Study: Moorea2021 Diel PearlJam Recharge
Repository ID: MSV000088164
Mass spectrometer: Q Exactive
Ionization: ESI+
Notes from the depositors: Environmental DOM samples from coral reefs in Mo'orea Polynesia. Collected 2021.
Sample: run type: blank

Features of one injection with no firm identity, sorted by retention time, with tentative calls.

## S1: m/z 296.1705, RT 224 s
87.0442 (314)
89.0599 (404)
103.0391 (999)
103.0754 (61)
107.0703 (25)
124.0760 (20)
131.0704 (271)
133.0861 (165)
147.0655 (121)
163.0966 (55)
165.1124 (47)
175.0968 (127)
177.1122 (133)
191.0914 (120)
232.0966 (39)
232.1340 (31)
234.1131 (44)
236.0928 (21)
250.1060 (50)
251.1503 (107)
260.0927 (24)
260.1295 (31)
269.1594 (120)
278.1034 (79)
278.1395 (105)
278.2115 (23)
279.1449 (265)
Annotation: Tentatively 1,4,7,10,13,16-hexaoxacyclooctadecan-2-one, O=C1COCCOCCOCCOCCOCCO1 (C12H22O7, [M+NH4]+).
Structure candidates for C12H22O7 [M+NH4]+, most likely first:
- 0.65 1,4,7,10,13,16-hexaoxacyclooctadecan-2-one, O=C1COCCOCCOCCOCCOCCO1
- 0.35 not listed
Peak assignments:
- 87.0442 C4H7O2+
- 89.0599 C4H9O2+
- 103.0391 C4H7O3+
- 103.0754 C5H11O2+
- 131.0704 C6H11O3+
- 133.0861 C6H13O3+
- 147.0655 C6H11O4+
- 163.0966 C7H15O4+
- 165.1124 C7H17O4+
- 175.0968 C8H15O4+
- 177.1122 C8H17O4+
- 191.0914 C8H15O5+
- 269.1594 C11H25O7+
- 279.1449 C12H23O7+

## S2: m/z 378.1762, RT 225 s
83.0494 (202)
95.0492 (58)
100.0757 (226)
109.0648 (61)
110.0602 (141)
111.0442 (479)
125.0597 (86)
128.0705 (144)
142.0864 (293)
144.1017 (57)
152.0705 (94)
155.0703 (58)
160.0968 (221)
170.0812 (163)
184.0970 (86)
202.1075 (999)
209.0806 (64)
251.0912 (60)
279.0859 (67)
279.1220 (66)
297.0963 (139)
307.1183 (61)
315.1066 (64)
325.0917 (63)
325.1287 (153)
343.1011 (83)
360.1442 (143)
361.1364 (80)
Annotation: Ion formula probably C16H28NO9+.
Peak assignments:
- 83.0494 C5H7O+
- 95.0492 C6H7O+
- 100.0757 C5H10NO+
- 109.0648 C7H9O+
- 110.0602 C6H8NO+
- 111.0442 C6H7O2+
- 125.0597 C7H9O2+
- 128.0705 C6H10NO2+
- 142.0864 C7H12NO2+
- 144.1017 C7H14NO2+
- 152.0705 C8H10NO2+
- 155.0703 C8H11O3+
- 160.0968 C7H14NO3+
- 170.0812 C8H12NO3+
- 184.0970 C9H14NO3+
- 202.1075 C9H16NO4+
- 251.0912 C13H15O5+
- 279.0859 C14H15O6+
- 279.1220 C15H19O5+
- 297.0963 C14H17O7+
- 307.1183 C16H19O6+
- 325.1287 C16H21O7+

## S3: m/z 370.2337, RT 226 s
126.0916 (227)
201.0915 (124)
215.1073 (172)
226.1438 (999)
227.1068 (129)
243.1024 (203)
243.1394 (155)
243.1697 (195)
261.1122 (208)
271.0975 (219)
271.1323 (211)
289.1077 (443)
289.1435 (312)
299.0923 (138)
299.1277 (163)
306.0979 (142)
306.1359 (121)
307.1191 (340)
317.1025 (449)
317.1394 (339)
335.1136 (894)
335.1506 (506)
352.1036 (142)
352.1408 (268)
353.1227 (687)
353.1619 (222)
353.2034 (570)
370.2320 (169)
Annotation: The ion is C18H32N3O5+. Another ion of the same compound would help confirm this. Much of the strong signal is not assigned to this ion.

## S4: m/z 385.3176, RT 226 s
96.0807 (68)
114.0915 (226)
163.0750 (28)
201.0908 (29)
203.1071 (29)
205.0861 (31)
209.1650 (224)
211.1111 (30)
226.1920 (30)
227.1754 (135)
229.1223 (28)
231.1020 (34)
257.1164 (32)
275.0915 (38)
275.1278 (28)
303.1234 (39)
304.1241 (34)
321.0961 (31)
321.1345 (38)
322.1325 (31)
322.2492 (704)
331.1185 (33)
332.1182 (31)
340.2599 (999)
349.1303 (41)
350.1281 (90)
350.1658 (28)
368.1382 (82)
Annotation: Losses from the precursor: C2H7N to 340.2599. Low-mass fragments fit 114.0915 C6H12NO+, 96.0807 C6H10N+. Formula candidates: C20H41N4O3+ (score 0.36, explains 58%).

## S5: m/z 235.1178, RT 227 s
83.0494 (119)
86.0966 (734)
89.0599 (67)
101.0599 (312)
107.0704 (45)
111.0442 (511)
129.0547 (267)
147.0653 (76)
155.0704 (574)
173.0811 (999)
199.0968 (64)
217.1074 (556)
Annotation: Losses from the precursor: H2O to 217.1074. Low-mass fragments fit 173.0811 C8H13O4+, 147.0653 C6H11O4+, 129.0547 C6H9O3+, 101.0599 C5H9O2+, 89.0599 C4H9O2+, 86.0966 C5H12N+, 83.0494 C5H7O+. Commonly read as 86.0966 (leucine or isoleucine immonium), though other structures fit.

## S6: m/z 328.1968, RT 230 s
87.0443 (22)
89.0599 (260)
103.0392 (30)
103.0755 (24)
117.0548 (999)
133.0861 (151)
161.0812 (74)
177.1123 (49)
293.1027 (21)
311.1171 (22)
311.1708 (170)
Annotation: [M+NH4]+ of C13H26O8, probably COC(=O)COCCOCCOCCOCCOCCO. Class: Carboxylic acids and derivatives.
Structure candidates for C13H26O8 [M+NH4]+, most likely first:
- 0.73 COC(=O)COCCOCCOCCOCCOCCO
- 0.27 not listed
Peak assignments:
- 89.0599 C4H9O2+
- 117.0548 C5H9O3+
- 133.0861 C6H13O3+
- 161.0812 C7H13O4+
- 177.1123 C8H17O4+
- 311.1708 C13H27O8+

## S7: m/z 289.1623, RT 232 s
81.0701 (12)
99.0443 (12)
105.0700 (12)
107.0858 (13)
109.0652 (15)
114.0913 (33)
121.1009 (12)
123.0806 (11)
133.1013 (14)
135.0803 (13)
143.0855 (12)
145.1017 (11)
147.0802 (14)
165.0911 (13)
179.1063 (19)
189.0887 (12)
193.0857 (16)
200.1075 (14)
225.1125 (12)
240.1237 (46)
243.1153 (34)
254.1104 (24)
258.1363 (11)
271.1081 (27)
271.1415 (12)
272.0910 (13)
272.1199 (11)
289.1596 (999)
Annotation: Low-mass fragments fit 147.0802 C10H11O+, 145.1017 C11H13+, 143.0855 C11H11+, 135.0803 C9H11O+, 133.1013 C10H13+, 123.0806 C8H11O+, 121.1009 C9H13+, 114.0913 C6H12NO+, 109.0652 C7H9O+, 107.0858 C8H11+, 105.0700 C8H9+, 81.0701 C6H9+.

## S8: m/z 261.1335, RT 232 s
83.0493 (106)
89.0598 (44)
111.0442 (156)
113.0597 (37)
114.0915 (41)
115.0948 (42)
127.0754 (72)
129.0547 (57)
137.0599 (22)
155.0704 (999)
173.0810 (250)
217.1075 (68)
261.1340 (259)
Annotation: Likely magnesium adduct ion: MgC12H19N3O2+.

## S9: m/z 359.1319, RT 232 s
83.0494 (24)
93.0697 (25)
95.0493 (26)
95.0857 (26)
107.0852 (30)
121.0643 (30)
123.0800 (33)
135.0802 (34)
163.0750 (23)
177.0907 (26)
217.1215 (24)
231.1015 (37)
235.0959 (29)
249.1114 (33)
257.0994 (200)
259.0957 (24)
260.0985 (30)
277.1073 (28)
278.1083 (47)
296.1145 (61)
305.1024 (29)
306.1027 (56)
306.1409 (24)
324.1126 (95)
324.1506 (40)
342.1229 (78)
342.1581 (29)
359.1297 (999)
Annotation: Low-mass fragments fit 135.0802 C9H11O+, 107.0852 C8H11+, 95.0857 C7H11+, 95.0493 C6H7O+, 93.0697 C7H9+, 83.0494 C5H7O+.

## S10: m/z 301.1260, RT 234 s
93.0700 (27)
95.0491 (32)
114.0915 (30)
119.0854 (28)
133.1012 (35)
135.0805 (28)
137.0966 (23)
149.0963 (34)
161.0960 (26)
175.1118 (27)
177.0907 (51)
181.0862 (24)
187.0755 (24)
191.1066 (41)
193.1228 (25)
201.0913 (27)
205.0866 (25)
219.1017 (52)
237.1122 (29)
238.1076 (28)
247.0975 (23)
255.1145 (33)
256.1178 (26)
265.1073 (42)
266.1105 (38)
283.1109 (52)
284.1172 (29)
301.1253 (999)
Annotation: Ion C12H22NaO7+, likely [M+Na]+ of C12H22O7; structure open. Another ion of the same compound would help confirm this.
Peak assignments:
- 93.0700 C7H9+
- 95.0491 C6H7O+
- 119.0854 C9H11+
- 133.1012 C10H13+
- 135.0805 C9H11O+
- 137.0966 C9H13O+
- 149.0963 C10H13O+
- 161.0960 C11H13O+
- 177.0907 C11H13O2+
- 181.0862 C10H13O3+
- 205.0866 C12H13O3+
- 301.1253 C12H22NaO7+ precursor

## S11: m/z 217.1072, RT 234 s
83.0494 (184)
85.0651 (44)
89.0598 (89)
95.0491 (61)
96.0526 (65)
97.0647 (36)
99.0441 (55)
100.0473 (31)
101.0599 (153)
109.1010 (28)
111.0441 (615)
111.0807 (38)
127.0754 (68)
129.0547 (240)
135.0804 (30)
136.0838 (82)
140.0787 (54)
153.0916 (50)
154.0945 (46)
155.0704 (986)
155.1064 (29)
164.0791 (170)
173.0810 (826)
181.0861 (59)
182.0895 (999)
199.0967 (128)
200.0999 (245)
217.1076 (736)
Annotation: Ion C10H17O5+, likely [M+H]+ of C10H16O5; structure open. A better scan would help confirm this.
Structure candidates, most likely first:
- 0.11 Lactone G (AA-DEG), O=C1CCCCC(=O)OCCOCCO1 as [M+H]+
- 0.03 bis(2-hydroxyethyl) hexanedioate, O=C(CCCCC(=O)OCCO)OCCO as [M+H-H2O]+
- 0.86 not listed
Peak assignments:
- 83.0494 C5H7O+
- 85.0651 C5H9O+
- 89.0598 C4H9O2+
- 95.0491 C6H7O+
- 99.0441 C5H7O2+
- 101.0599 C5H9O2+
- 111.0441 C6H7O2+
- 127.0754 C7H11O2+
- 129.0547 C6H9O3+
- 153.0916 C9H13O2+
- 155.0704 C8H11O3+
- 173.0810 C8H13O4+
- 181.0861 C10H13O3+
- 199.0967 C10H15O4+
- 217.1076 C10H17O5+ precursor

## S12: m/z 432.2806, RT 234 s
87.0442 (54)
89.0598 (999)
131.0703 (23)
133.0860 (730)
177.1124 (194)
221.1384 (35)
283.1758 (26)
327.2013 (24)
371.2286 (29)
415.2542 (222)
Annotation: [M+NH4]+ of C18H38O10, probably Nonaethylene glycol, OCCOCCOCCOCCOCCOCCOCCOCCOCCO. Class: Organooxygen compounds.
Structure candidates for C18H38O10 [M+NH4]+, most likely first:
- 0.88 Nonaethylene glycol, OCCOCCOCCOCCOCCOCCOCCOCCOCCO
- 0.12 not listed
Peak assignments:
- 87.0442 C4H7O2+
- 89.0598 C4H9O2+
- 133.0860 C6H13O3+
- 177.1124 C8H17O4+
- 415.2542 C18H39O10+

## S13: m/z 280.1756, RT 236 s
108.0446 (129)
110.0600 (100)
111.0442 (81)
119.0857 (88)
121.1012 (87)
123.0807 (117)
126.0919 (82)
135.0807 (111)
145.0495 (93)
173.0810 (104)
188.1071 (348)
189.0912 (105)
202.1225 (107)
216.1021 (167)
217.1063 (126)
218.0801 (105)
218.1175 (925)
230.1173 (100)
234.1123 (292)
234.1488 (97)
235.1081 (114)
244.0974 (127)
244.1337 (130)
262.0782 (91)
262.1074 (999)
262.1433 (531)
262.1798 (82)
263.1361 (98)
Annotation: The ion is C12H26NO6+. A better scan would help confirm this.

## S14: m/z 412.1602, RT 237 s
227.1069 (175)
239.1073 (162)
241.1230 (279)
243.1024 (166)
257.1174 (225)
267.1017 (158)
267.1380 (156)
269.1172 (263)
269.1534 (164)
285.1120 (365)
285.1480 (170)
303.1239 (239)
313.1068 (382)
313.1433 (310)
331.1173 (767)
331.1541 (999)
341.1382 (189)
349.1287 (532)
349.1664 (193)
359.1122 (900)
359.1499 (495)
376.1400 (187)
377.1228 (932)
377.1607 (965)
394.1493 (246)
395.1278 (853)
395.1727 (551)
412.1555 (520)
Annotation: Losses from the precursor: H2O to 394.1493, H2O + NH3 to 377.1228, 2 H2O to 376.1400.

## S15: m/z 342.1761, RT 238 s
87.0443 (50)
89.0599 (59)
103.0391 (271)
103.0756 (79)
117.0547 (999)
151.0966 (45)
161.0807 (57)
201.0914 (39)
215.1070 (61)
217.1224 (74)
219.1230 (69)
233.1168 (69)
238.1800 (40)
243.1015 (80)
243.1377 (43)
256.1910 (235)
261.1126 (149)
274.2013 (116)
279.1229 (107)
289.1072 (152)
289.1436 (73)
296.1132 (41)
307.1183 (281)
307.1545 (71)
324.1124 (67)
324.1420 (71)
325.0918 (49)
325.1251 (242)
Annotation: Tentatively COC(=O)COCCOCCOCCOCCOCC(=O)O or a related isomer (C13H24O9, [M+NH4]+).
